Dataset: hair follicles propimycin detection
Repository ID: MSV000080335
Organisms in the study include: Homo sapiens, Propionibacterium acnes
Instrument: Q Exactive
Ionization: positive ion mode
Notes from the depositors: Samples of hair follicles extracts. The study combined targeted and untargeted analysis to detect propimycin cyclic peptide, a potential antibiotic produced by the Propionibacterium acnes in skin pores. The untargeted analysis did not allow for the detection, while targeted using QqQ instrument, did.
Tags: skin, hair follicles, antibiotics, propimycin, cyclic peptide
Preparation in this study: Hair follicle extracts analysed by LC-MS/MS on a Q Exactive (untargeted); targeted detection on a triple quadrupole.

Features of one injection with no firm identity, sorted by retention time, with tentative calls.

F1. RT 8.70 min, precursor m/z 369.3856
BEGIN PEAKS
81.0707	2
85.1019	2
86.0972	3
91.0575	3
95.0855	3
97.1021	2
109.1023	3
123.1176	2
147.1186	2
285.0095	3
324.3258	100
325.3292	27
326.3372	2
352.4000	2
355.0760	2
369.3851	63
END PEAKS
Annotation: [M+H]+ of C23H48N2O; probably Stearamidopropyl dimethylamine, CCCCCCCCCCCCCCCCCC(=O)NCCCN(C)C or a near isomer. Estimated probability 0.77.
Annotated peaks: 324.3258 C21H42NO+; 369.3851 C23H49N2O+ precursor
Possible structures for C23H48N2O [M+H]+ (probability): 77% Stearamidopropyl dimethylamine, CCCCCCCCCCCCCCCCCC(=O)NCCCN(C)C; 3% N-[3-(dimethylamino)propyl]-16-methylheptadecanamide, CC(C)CCCCCCCCCCCCCCC(=O)NCCCN(C)C; 20% something else

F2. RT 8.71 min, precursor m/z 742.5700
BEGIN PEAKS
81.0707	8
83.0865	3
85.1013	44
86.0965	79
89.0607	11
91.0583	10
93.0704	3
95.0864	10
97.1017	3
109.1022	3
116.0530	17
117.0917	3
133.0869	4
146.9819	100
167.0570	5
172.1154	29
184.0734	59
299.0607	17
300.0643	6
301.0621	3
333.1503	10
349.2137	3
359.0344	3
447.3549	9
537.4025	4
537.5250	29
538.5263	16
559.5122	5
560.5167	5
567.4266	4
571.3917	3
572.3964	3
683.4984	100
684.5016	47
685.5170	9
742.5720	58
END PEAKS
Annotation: Ion C40H82NNaO7P+, likely [M+Na]+ of C40H82NO7P; structure open. Likely class: Glycerophospholipids. Estimated probability 0.75.
Annotated peaks: 81.0707 C6H9+; 85.1013 C6H13+; 86.0965 C5H12N+; 95.0864 C7H11+; 146.9819 C2H5NaO4P+; 537.5250 C35H69O3+; 559.5122 C37H67O3+; 683.4984 C37H73NaO7P+; 685.5170 C37H75NaO7P+; 742.5720 C40H82NNaO7P+ precursor

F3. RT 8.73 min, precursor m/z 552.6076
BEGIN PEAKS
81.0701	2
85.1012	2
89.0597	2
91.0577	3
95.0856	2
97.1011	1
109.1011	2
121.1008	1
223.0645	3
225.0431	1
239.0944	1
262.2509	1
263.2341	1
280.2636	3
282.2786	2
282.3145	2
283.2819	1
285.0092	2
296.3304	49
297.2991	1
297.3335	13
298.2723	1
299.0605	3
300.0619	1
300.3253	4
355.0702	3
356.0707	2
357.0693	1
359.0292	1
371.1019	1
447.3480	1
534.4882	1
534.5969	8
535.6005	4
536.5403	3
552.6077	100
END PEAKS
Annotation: Best ion formula, uncertain: C37H78NO+. Estimated probability 0.82.
Annotated peaks: 81.0701 C6H9+; 95.0856 C7H11+; 282.3145 C19H40N+; 296.3304 C20H42N+; 300.3253 C19H42NO+; 534.5969 C37H76N+; 552.6077 C37H78NO+ precursor

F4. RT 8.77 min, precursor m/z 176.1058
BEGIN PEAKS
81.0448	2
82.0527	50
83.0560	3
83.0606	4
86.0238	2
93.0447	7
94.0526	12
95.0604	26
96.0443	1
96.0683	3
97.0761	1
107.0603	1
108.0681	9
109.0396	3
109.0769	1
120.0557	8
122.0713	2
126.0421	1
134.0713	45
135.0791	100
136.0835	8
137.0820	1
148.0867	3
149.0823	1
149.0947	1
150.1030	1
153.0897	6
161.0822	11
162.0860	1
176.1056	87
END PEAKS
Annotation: No formula scored well. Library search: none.

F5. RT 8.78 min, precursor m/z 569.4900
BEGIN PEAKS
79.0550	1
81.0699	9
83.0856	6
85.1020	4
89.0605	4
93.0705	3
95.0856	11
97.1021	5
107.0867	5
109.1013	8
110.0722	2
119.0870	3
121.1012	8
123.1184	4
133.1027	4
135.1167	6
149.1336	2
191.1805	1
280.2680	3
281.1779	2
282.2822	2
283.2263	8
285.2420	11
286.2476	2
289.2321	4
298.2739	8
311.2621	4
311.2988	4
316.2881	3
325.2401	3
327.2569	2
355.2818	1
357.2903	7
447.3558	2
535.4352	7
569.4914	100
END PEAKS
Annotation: By mass alone: 149.1336 C11H17+, 135.1167 C10H15+, 121.1012 C9H13+, 109.1013 C8H13+, 107.0867 C8H11+, 97.1021 C7H13+, 95.0856 C7H11+, 93.0705 C7H9+, 89.0605 C4H9O2+, 85.1020 C6H13+, 83.0856 C6H11+, 81.0699 C6H9+, 79.0550 C6H7+. Tentative formulas, best first: C33H65N2O5+, score 0.33. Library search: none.

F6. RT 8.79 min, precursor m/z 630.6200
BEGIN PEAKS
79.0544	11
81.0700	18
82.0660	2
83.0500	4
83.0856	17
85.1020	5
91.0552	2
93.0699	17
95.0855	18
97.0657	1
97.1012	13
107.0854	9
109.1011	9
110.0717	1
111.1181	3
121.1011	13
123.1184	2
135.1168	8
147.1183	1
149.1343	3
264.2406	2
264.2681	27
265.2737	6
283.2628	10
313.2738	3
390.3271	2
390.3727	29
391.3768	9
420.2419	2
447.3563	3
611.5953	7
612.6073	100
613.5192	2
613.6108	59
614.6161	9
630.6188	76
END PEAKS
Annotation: Best ion formula, uncertain: C42H80NO2+. Estimated probability 0.74.
Annotated peaks: 79.0544 C6H7+; 81.0700 C6H9+; 83.0856 C6H11+; 85.1020 C6H13+; 93.0699 C7H9+; 95.0855 C7H11+; 97.1012 C7H13+; 107.0854 C8H11+; 109.1011 C8H13+; 121.1011 C9H13+; 135.1168 C10H15+; 264.2681 C18H34N+; 283.2628 C18H35O2+; 390.3727 C26H48NO+; 612.6073 C42H78NO+; 630.6188 C42H80NO2+ precursor

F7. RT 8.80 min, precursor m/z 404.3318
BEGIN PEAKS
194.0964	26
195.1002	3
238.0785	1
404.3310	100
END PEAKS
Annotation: Best ion formula, uncertain: C29H42N+. Estimated probability 0.59.
Annotated peaks: 194.0964 C14H12N+; 404.3310 C29H42N+ precursor
Possible structures for C29H42N [M]+ (probability): 30% 10-hexadecylacridin-10-ium, CCCCCCCCCCCCCCCC[n+]1c2ccccc2cc2ccccc21; 70% something else

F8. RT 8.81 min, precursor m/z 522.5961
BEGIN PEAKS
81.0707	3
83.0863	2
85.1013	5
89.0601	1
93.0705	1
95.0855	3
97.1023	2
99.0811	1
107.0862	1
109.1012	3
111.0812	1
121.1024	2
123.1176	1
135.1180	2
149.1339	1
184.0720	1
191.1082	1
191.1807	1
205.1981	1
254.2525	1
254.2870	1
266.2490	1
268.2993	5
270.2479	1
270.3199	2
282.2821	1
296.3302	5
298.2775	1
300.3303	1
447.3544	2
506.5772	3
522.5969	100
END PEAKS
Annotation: The ion is C36H76N+.
